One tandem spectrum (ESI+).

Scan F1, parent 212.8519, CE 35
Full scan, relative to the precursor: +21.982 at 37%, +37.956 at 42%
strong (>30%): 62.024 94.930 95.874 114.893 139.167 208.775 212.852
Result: Likely inorganic or metal-containing ion. tR 490 s.

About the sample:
Source: Vibrio cholerae
MS platform: Thermo Fusion Orbitrap
Strain: N16961 background
Material: bacterial cells
Genotype: wild type
Method: hilic pos
Sample: sample source: Bacterial origin
Dataset: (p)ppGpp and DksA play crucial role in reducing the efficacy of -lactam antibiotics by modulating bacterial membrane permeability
